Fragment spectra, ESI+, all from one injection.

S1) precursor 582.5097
- abundant [over 50%]: 151.0757 [C9H11O2+]
- less abundant [15 to 50%]: 81.0702 [C6H9+]; 99.0443 [C5H7O2+]; 109.0651 [C7H9O+]; 145.1014 [C11H13+]; 163.1121 [C11H15O+]; 221.1542 [C14H21O2+]
- low abundance [up to 15%]: 57.0705 [C4H9+]; 69.0704 [C5H9+]; 93.0702 [C7H9+]; 95.0492 [C6H7O+]; 95.0857 [C7H11+]; 97.0649 [C6H9O+]; 107.0857 [C8H11+]; 109.1014 [C8H13+]; 119.0856 [C9H11+]; 121.1014; 135.1171 [C10H15+]; 139.0756 [C8H11O2+]; 159.1171 [C12H15+]; 181.1225 [C11H17O2+]; 411.3624
Interpretation: Best ion formula, uncertain: C35H68NO5+. Another ion of the same compound would help confirm this. Estimated probability 0.61. RT = 427 s

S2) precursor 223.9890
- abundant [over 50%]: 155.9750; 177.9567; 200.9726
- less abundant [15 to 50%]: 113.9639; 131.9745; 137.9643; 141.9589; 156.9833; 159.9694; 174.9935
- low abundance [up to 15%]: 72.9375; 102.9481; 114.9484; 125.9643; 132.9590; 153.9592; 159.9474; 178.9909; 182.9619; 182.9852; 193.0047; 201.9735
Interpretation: Reads as inorganic or metal-containing ion. Estimated probability 0.80. RT = 425 s

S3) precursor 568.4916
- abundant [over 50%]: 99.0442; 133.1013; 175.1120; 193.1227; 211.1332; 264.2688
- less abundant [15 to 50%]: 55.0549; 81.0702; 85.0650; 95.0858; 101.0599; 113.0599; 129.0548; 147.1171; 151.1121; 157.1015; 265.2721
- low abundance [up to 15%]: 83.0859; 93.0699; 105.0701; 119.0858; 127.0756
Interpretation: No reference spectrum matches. Candidate ion formulas, none certain: C34H66NO5+, score 0.44. Small ions: 157.1015 C12H13+, 151.1121 C10H15O+, 147.1171 C11H15+, 129.0548 C6H9O3+, 127.0756 C7H11O2+, 119.0858 C9H11+, 113.0599 C6H9O2+, 105.0701 C8H9+, 101.0599 C5H9O2+, 99.0442 C5H7O2+, 95.0858 C7H11+, 93.0699 C7H9+, 85.0650 C5H9O+, 83.0859 C6H11+, 81.0702 C6H9+, 55.0549 C4H7+. RT = 425 s

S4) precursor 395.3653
- abundant [over 50%]: 354.3737; 395.3689 [C29H47+ (precursor)]
- less abundant [15 to 50%]: 57.0705 [C4H9+]; 71.0859 [C5H11+]; 81.0702 [C6H9+]; 95.0857 [C7H11+]; 133.1013; 145.1014 [C11H13+]; 147.1169 [C11H15+]; 159.1171 [C12H15+]
- low abundance [up to 15%]: 69.0703 [C5H9+]; 83.0858 [C6H11+]; 85.1014 [C6H13+]; 93.0700 [C7H9+]; 97.1013 [C7H13+]; 105.0701 [C8H9+]; 107.0857 [C8H11+]; 109.1013 [C8H13+]; 111.1171 [C8H15+]; 123.1170 [C9H15+]; 131.0855 [C10H11+]; 173.1329 [C13H17+]
Interpretation: Best ion formula, uncertain: C29H47+. This scan alone may not settle the call. Estimated probability 0.72. RT = 424 s

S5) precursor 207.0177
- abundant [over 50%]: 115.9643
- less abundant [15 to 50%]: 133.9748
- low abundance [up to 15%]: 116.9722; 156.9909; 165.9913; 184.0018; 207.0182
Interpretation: Reads as inorganic or metal-containing ion. This scan alone may not settle the call. Estimated probability 0.78. RT = 428 s

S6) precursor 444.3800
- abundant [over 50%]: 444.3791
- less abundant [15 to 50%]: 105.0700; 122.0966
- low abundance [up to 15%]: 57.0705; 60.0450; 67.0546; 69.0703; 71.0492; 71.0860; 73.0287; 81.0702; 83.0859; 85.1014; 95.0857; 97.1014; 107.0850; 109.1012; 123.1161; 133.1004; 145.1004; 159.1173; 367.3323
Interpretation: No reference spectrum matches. Candidate ion formulas, none certain: C24H50N3O4+, score 0.47. Small ions: 159.1173 C12H15+, 122.0966 C8H12N+, 109.1012 C8H13+, 107.0850 C8H11+, 105.0700 C8H9+, 97.1014 C7H13+, 95.0857 C7H11+, 85.1014 C6H13+, 83.0859 C6H11+, 81.0702 C6H9+, 73.0287 C3H5O2+, 71.0860 C5H11+, 71.0492 C4H7O+, 69.0703 C5H9+, 67.0546 C5H7+, 60.0450 C2H6NO+, 57.0705 C4H9+. RT = 425 s

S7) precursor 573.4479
- abundant [over 50%]: 233.1152 [C12H18NaO3+]
- less abundant [15 to 50%]: 573.4497 [C34H62NaO5+ (precursor)]
- low abundance [up to 15%]: 81.0701; 95.0857; 109.1013; 234.1184; 261.1462 [C14H22NaO3+]
Interpretation: Best ion formula, uncertain: C34H62NaO5+. Another ion of the same compound would help confirm this. Estimated probability 0.76. RT = 429 s

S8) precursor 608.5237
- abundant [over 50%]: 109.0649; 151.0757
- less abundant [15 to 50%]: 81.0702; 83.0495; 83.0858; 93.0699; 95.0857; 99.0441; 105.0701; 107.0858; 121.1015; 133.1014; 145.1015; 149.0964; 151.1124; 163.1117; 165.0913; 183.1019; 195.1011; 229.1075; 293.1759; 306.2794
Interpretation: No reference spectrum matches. Candidate ion formulas, none certain: C37H70NO5+, score 0.84. Under C37H70NO5+: fragment formulas: 306.2794 C20H36NO+, 293.1759 C17H25O4+, 229.1075 C11H17O5+, 195.1011 C11H15O3+, 183.1019 C10H15O3+, 165.0913 C10H13O2+, 163.1117 C11H15O+, 151.1124 C10H15O+, 151.0757 C9H11O2+, 149.0964 C10H13O+, 145.1015 C11H13+, 109.0649 C7H9O+, 107.0858 C8H11+, 105.0701 C8H9+, 99.0441 C5H7O2+, 95.0857 C7H11+, 93.0699 C7H9+, 83.0858 C6H11+, 83.0495 C5H7O+, 81.0702 C6H9+. RT = 427 s

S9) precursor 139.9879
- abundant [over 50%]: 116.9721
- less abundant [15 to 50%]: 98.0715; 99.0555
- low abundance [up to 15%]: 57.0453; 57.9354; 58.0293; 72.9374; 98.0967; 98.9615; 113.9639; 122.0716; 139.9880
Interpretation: Reads as inorganic or metal-containing ion. This scan alone may not settle the call. Estimated probability 0.78. RT = 428 s

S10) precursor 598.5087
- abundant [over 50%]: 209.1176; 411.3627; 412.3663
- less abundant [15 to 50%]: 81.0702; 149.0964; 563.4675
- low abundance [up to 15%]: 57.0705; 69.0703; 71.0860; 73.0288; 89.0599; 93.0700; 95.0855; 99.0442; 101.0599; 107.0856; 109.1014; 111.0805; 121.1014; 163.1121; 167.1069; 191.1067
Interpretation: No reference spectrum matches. No formula scored well. Small ions: 163.1121 C11H15O+, 149.0964 C10H13O+, 111.0805 C7H11O+, 109.1014 C8H13+, 107.0856 C8H11+, 101.0599 C5H9O2+, 99.0442 C5H7O2+, 95.0855 C7H11+, 93.0700 C7H9+, 89.0599 C4H9O2+, 81.0702 C6H9+, 73.0288 C3H5O2+, 71.0860 C5H11+, 69.0703 C5H9+, 57.0705 C4H9+. RT = 432 s

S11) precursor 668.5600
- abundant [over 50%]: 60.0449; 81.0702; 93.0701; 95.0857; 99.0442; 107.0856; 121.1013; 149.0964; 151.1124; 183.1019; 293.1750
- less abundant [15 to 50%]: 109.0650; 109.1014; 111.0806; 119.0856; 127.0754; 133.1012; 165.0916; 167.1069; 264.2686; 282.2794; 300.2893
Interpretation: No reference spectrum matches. Candidate ion formulas, none certain: C43H74NO4+, score 0.56. Under C43H74NO4+: fragments: 300.2893 C18H38NO2+, 293.1750 C17H25O4+, 282.2794 C18H36NO+, 264.2686 C18H34N+, 183.1019 C10H15O3+, 167.1069 C10H15O2+, 165.0916 C10H13O2+, 151.1124 C10H15O+, 149.0964 C10H13O+, 127.0754 C7H11O2+, 119.0856 C9H11+, 111.0806 C7H11O+, 109.1014 C8H13+, 109.0650 C7H9O+, 107.0856 C8H11+, 99.0442 C5H7O2+, 95.0857 C7H11+, 93.0701 C7H9+, 81.0702 C6H9+. RT = 425 s

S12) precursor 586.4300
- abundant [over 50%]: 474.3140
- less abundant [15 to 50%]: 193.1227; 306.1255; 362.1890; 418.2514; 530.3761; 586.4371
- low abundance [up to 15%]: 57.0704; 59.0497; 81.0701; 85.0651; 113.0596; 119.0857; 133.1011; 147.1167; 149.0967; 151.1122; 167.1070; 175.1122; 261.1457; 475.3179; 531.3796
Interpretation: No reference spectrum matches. No formula scored well. Small ions: 151.1122 C10H15O+, 149.0967 C10H13O+, 147.1167 C11H15+, 119.0857 C9H11+, 85.0651 C5H9O+, 81.0701 C6H9+, 59.0497 C3H7O+, 57.0704 C4H9+. RT = 427 s

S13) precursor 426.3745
- abundant [over 50%]: 426.3742 [C29H48NO+ (precursor)]
- less abundant [15 to 50%]: 81.0702 [C6H9+]; 95.0857 [C7H11+]; 109.1014 [C8H13+]; 159.1172 [C12H15+]; 367.3367 [C27H43+ loss of C2H5NO]; 384.3634 [C27H46N+ loss of C2H2O]
- low abundance [up to 15%]: 57.0705 [C4H9+]; 69.0703 [C5H9+]; 71.0860 [C5H11+]; 83.0858 [C6H11+]; 97.1014 [C7H13+]; 107.0858 [C8H11+]; 111.1170 [C8H15+]; 121.1015; 123.1171 [C9H15+]; 133.1014; 135.1170 [C10H15+]; 145.1013 [C11H13+]; 147.1170 [C11H15+]; 161.1331 [C12H17+]; 173.1328 [C13H17+]
Interpretation: Best ion formula, uncertain: C29H48NO+. This scan alone may not settle the call. Estimated probability 0.71. RT = 430 s

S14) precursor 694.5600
- abundant [over 50%]: 59.0497 [C3H7O+]; 81.0702 [C6H9+]; 87.0443 [C4H7O2+]; 93.0701 [C7H9+]; 95.0856 [C7H11+]; 99.0442 [C5H7O2+]; 109.1016 [C8H13+]; 151.1122 [C10H15O+]; 183.1020 [C10H15O3+]
- less abundant [15 to 50%]: 57.0705 [C4H9+]; 107.0858 [C8H11+]; 111.0808 [C7H11O+]; 119.0858 [C9H11+]; 121.1013; 125.0964; 133.1016; 135.1168 [C10H15+]; 149.0967 [C10H13O+]; 165.0913 [C10H13O2+]; 264.2692 [C18H34N+]; 361.2384 [C22H33O4+]; 447.3468 [C26H48NaO4+]
Interpretation: Best ion formula, uncertain: C39H77NNaO7+. Another ion of the same compound would help confirm this. Estimated probability 0.61. RT = 428 s

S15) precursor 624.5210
- abundant [over 50%]: 183.1018 [C10H15O3+]; 195.1018 [C11H15O3+]
- less abundant [15 to 50%]: 151.1120 [C10H15O+]; 153.0912 [C9H13O2+]; 165.0912 [C10H13O2+]; 167.1069 [C10H15O2+]; 209.1176 [C12H17O3+]; 213.1124 [C11H17O4+]; 277.1797 [C17H25O3+]; 295.1901 [C17H27O4+]
- low abundance [up to 15%]: 95.0856 [C7H11+]; 99.0442 [C5H7O2+]; 109.1013 [C8H13+]; 121.1013; 125.0598 [C7H9O2+]; 125.0963; 133.1013; 139.0755 [C8H11O2+]; 139.1119 [C9H15O+]; 149.0963 [C10H13O+]; 259.1694 [C17H23O2+]; 606.6187
Interpretation: Best ion formula, uncertain: C37H70NO6+. Estimated probability 0.52. RT = 428 s

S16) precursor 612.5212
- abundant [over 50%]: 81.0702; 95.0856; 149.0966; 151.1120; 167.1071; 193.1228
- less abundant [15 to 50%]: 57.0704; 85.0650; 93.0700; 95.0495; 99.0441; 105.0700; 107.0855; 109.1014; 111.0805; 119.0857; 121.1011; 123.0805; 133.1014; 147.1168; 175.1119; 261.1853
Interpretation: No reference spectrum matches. Candidate ion formulas, none certain: C36H70NO6+, score 0.79. If right, neutral C36H66O6, [M+NH4]+. Under C36H70NO6+: peaks explained: 261.1853 C17H25O2+, 193.1228 C12H17O2+, 175.1119 C12H15O+, 167.1071 C10H15O2+, 151.1120 C10H15O+, 149.0966 C10H13O+, 147.1168 C11H15+, 119.0857 C9H11+, 111.0805 C7H11O+, 109.1014 C8H13+, 107.0855 C8H11+, 105.0700 C8H9+, 99.0441 C5H7O2+, 95.0856 C7H11+, 95.0495 C6H7O+, 93.0700 C7H9+, 85.0650 C5H9O+, 81.0702 C6H9+, 57.0704 C4H9+. RT = 427 s

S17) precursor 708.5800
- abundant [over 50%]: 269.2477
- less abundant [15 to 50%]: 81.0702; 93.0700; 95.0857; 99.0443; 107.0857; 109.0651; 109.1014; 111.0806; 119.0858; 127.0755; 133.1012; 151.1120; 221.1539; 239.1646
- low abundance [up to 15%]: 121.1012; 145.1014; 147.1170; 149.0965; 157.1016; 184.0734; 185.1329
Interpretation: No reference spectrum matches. Candidate ion formulas, none certain: C42H78NO7+, score 0.27. Small ions: 157.1016 C12H13+, 151.1120 C10H15O+, 149.0965 C10H13O+, 147.1170 C11H15+, 145.1014 C11H13+, 127.0755 C7H11O2+, 119.0858 C9H11+, 111.0806 C7H11O+, 109.1014 C8H13+, 109.0651 C7H9O+, 107.0857 C8H11+, 99.0443 C5H7O2+, 95.0857 C7H11+, 93.0700 C7H9+, 81.0702 C6H9+. RT = 429 s

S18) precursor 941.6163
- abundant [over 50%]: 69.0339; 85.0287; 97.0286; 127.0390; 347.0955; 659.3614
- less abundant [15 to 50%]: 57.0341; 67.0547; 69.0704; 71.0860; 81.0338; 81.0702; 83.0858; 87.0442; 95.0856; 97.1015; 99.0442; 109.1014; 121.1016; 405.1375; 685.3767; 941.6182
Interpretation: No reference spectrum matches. No formula scored well. Small ions: 127.0390 C6H7O3+, 109.1014 C8H13+, 99.0442 C5H7O2+, 97.1015 C7H13+, 97.0286 C5H5O2+, 95.0856 C7H11+, 87.0442 C4H7O2+, 85.0287 C4H5O2+, 83.0858 C6H11+, 81.0702 C6H9+, 81.0338 C5H5O+, 71.0860 C5H11+, 69.0704 C5H9+, 69.0339 C4H5O+, 67.0547 C5H7+, 57.0341 C3H5O+. RT = 425 s

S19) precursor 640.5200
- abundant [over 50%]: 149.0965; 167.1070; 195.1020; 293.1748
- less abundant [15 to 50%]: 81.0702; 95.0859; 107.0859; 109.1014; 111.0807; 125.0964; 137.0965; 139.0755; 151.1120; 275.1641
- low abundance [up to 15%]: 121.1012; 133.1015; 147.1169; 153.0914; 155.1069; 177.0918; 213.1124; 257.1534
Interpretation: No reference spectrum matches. No formula scored well. Small ions: 155.1069 C9H15O2+, 151.1120 C10H15O+, 149.0965 C10H13O+, 147.1169 C11H15+, 137.0965 C9H13O+, 111.0807 C7H11O+, 109.1014 C8H13+, 107.0859 C8H11+, 95.0859 C7H11+, 81.0702 C6H9+. RT = 429 s

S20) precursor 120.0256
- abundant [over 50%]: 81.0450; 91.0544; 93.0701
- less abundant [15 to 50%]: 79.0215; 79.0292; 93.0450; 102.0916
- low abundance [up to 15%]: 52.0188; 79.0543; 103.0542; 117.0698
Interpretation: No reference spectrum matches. No formula scored well. RT = 427 s

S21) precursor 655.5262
- abundant [over 50%]: 106.0501 [C3H8NO3+]; 145.0610 [C5H9N2O3+]
- less abundant [15 to 50%]: 60.0449 [C2H6NO+]; 81.0702 [C6H9+]; 83.0858 [C6H11+]; 93.0699 [C7H9+]; 95.0857 [C7H11+]; 97.1014 [C7H13+]; 99.0442 [C5H7O2+]; 107.0856 [C8H11+]; 109.1015 [C8H13+]; 111.0807 [C7H11O+]; 121.1012; 149.0966 [C10H13O+]; 167.1072 [C10H15O2+]; 237.2215 [C16H29O+]; 251.2366 [C17H31O+]; 280.2631 [C18H34NO+]; 293.1748 [C17H25O4+]; 294.2428 [C18H32NO2+]; 308.2582 [C19H34NO2+]; 395.3682
Interpretation: Ion C37H71N2O7+, likely [M+H]+ of C37H70N2O7; structure open. This scan alone may not settle the call. Estimated probability 0.90. RT = 424 s.
Chance of each structure for C37H70N2O7 [M+H]+: CC(C)CCCCCCCCCCCC(=O)OC(CCCCCCCCCCCC(C)C)CC(=O)NCC(=O)NC(CO)C(=O)O (0.30) | something else (0.70)

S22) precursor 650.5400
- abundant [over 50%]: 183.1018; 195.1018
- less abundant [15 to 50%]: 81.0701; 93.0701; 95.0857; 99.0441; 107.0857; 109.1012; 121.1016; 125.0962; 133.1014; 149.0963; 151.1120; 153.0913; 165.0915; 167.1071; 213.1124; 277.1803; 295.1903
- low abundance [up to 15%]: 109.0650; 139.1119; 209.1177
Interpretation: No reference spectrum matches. Candidate ion formulas, none certain: C36H76NO6S+, score 0.09. Small ions: 151.1120 C10H15O+, 149.0963 C10H13O+, 139.1119 C9H15O+, 109.1012 C8H13+, 109.0650 C7H9O+, 107.0857 C8H11+, 99.0441 C5H7O2+, 95.0857 C7H11+, 93.0701 C7H9+, 81.0701 C6H9+. RT = 426 s

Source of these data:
Sample origin: Homo sapiens
Mass spectrometer: Q Exactive
Clinical group: healthy
Method: C18 positive ESI, Q Exactive
Extract: ethanol-water (9:1)
Material: vagina
Project: Amerindians UrbanizationGradient
